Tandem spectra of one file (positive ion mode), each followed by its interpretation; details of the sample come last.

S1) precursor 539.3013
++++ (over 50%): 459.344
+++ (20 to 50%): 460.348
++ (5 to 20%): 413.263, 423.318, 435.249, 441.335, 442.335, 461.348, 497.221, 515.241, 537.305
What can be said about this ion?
C27H48NaO7S+; most likely C27H48O7S as [M+Na]+. No structure assigned. This ion alone may not settle the call. Estimated probability 0.77. Eluted at 5.4 min.
Annotated peaks: 459.344 = C27H48NaO4+ (SO3 lost)

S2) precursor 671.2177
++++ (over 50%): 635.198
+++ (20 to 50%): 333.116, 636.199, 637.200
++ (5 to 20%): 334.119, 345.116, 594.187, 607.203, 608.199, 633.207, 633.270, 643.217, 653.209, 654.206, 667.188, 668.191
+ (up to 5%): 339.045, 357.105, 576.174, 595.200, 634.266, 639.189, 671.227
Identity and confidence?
Not annotated. Eluted at 8.9 min.

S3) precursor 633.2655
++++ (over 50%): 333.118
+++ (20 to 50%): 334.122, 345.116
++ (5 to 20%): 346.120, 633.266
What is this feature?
Formula candidates: C36H41O10+ 0.17. Eluted at 8.8 min.

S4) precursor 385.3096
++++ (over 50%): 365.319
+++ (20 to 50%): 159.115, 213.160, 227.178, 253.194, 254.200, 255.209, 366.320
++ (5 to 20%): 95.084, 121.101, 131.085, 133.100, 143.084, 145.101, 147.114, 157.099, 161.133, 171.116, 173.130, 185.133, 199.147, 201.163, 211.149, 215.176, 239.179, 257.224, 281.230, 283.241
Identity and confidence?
Small ions: 171.116 C13H15+, 145.101 C11H13+, 133.100 C10H13+, 131.085 C10H11+, 121.101 C9H13+. Eluted at 6.0 min.

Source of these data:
Sample origin: Homo sapiens
Instrument: maXis
Preparation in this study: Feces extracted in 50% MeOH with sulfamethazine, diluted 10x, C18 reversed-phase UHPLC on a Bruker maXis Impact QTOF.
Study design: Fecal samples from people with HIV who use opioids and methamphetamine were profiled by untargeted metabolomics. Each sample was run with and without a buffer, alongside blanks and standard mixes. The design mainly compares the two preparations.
Sample metadata: material: feces; extract: 50% methanol; clinical group: HIV infection with opioid and methamphetamine addiction; method: C18 RP-UHPLC, Bruker maXis Impact; treatment: no buffer
Study: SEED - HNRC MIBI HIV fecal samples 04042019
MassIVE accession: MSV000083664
